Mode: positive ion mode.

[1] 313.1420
DOMINANT:
91.0545 [C7H7+], 149.0230 [C8H5O3+]
MINOR:
144.9274, 193.1331
-> [M+H]+ of C19H20O4; probably Benzyl butyl phthalate, CCCCOC(=O)c1ccccc1C(=O)OCc1ccccc1 or a near isomer. Confidence 0.86. Eluted at 20.3 min. CE 35.
Ranked candidates for C19H20O4 [M+H]+: 86% Benzyl butyl phthalate, CCCCOC(=O)c1ccccc1C(=O)OCc1ccccc1 | 14% something else

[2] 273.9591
DOMINANT:
105.0171, 256.9335 [C9H3Cl2N2OS+ loss of NH3], 267.0424
INTERMEDIATE:
61.0815
-> Ion formula probably C9H6Cl2N3OS+. Confidence 0.51. Eluted at 20.5 min. CE 35.

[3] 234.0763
DOMINANT:
144.9928 [C3H6NaO3S+ loss of C4H11NO], 234.0759 [precursor]
INTERMEDIATE:
112.0736 [C4H11NNaO+], 173.0820, 217.1083
MINOR:
111.0446, 155.0702, 163.8595
-> [M+Na]+ of C7H17NO4S; best candidate, uncertain: C[N+](C)(CCO)CCCS(=O)(=O)[O-]. Confidence 0.59. Eluted at 20.4 min. CE 35.
Ranked candidates for C7H17NO4S [M+Na]+: 59% C[N+](C)(CCO)CCCS(=O)(=O)[O-] | 41% something else

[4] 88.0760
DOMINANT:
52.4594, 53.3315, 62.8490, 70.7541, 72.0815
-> Composition C4H10NO+; not identified further. A better scan would help confirm this. Eluted at 20.2 min. CE 35.

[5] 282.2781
DOMINANT:
69.0708 [C5H9+], 83.0865 [C6H11+], 95.0862 [C7H11+], 97.1018 [C7H13+], 100.0766 [C5H10NO+], 111.1164 [C8H15+], 121.1016 [C9H13+], 127.1191, 135.1173 [C10H15+], 137.9805, 230.0943, 278.9299
-> Ion C18H36NO+, likely [M+H]+ of C18H35NO; structure open. Confidence 0.71. Eluted at 20.4 min. CE 35.

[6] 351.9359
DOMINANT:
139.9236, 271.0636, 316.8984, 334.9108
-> Reads as inorganic or metal-containing ion. Confidence 0.65. Eluted at 20.7 min. CE 35.

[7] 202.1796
DOMINANT:
102.0915 [C5H12NO+], 202.1798 [precursor]
INTERMEDIATE:
62.0607 [C2H8NO+], 143.0317
MINOR:
90.9222, 135.1711, 155.1700
-> [M+H]+ of C11H23NO2, probably 4-Hydroxy-1-(2-hydroxyethyl)-2,2,6,6-tetramethylpiperidine, CC1(C)CC(O)CC(C)(C)N1CCO. Confidence 0.75. Eluted at 20.4 min. CE 35.
Ranked candidates for C11H23NO2 [M+H]+: 75% 4-Hydroxy-1-(2-hydroxyethyl)-2,2,6,6-tetramethylpiperidine, CC1(C)CC(O)CC(C)(C)N1CCO | 25% something else

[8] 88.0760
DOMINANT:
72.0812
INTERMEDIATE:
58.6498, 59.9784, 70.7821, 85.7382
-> Composition C4H10NO+; not identified further. A better scan would help confirm this. Eluted at 20.6 min. CE 35.

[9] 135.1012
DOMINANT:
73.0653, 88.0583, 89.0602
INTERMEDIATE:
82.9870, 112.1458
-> Ion C6H15O3+, likely [M+H]+ of C6H14O3; structure open. Eluted at 20.3 min. CE 35.

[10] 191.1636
DOMINANT:
59.0498 [C3H7O+]
INTERMEDIATE:
57.0707 [C4H9+], 62.0802, 63.9159, 102.0799, 154.8888, 174.0038
-> Ion C10H23O3+, likely [M+H]+ of C10H22O3; structure open. A better scan would help confirm this. Confidence 0.92. Eluted at 20.3 min. CE 35.

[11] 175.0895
DOMINANT:
88.0219 [C3H6NS+ loss of C4H9NO], 130.0320 [C5H8NOS+ loss of C2H7N]
INTERMEDIATE:
86.0061 [C3H4NS+ loss of C4H11NO], 175.0904 [precursor]
MINOR:
60.0562, 94.0188, 94.9374, 116.0704, 116.1158, 130.0725, 136.8425, 159.8741
-> [M+H]+ of C7H14N2OS; best candidate, uncertain: N,N-dimethylmorpholine-4-carbothioamide, CN(C)C(=S)N1CCOCC1. Confidence 0.58. Eluted at 20.6 min. CE 35.
Ranked candidates for C7H14N2OS [M+H]+: 58% N,N-dimethylmorpholine-4-carbothioamide, CN(C)C(=S)N1CCOCC1 | 42% something else

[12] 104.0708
DOMINANT:
58.0661 [C3H8N+ loss of CH2O2], 86.0604 [C4H8NO+ loss of H2O], 104.0708 [precursor]
INTERMEDIATE:
57.0343 [C3H5O+ loss of CH5NO]
-> [M+H]+ of C4H9NO2; best candidate, uncertain: 3-aminoisobutanoic acid, CC(CN)C(=O)O. Confidence 0.62. Eluted at 20.5 min. CE 35.
Ranked candidates for C4H9NO2 [M+H]+: 62% 3-aminoisobutanoic acid, CC(CN)C(=O)O | 38% something else

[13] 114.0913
DOMINANT:
54.9847, 58.8246, 62.3564, 65.5744, 70.0656 [C4H8N+ loss of C2H4O], 88.0762 [C4H10NO+ loss of C2H2], 104.4269
-> Ion formula probably C6H12NO+. Confidence 0.68. Eluted at 20.6 min. CE 35.

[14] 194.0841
DOMINANT:
72.0814 [C4H10N+], 123.0112 [C3H7O3S+ loss of C4H9N], 194.0842 [precursor]
INTERMEDIATE:
87.0446 [C4H7O2+], 135.0435, 147.0802
MINOR:
71.0736, 100.0264, 141.0215
-> Ion formula probably C7H16NO3S+. Confidence 0.77. Eluted at 20.4 min. CE 35.

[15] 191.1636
DOMINANT:
57.0706 [C4H9+], 59.0498 [C3H7O+], 174.0008
INTERMEDIATE:
63.9839, 74.9751, 87.1062, 165.0910
-> Ion C10H23O3+, likely [M+H]+ of C10H22O3; structure open. A better scan would help confirm this. Confidence 0.92. Eluted at 20.7 min. CE 35.

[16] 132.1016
DOMINANT:
75.2919, 86.0969 [C5H12N+ loss of CH2O2]
INTERMEDIATE:
52.6929, 58.8803, 67.1091
-> Ion C6H14NO2+, likely [M+H]+ of C6H13NO2; structure open. A better scan would help confirm this. Confidence 0.72. Eluted at 20.6 min. CE 35.
Ranked candidates for C6H13NO2 [M+H]+: 25% Isoleucine, CCC(C)C(N)C(=O)O | 6% Leucine, CC(C)CC(N)C(=O)O | 3% Norleucine, CCCCC(N)C(=O)O | 66% something else

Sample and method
Organism or sample type: Mus musculus
MS platform: Thermo Q Exactive Orbitrap
Study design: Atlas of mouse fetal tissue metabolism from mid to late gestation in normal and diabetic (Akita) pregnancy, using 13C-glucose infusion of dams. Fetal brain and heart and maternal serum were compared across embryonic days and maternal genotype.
Time: embryonic day 10
Health: normal pregnancy (euglycemic)
Genotype: wild type dam
Material: maternal serum
Treatment: 13C-glucose infusion of dam for 3 hours
Dataset: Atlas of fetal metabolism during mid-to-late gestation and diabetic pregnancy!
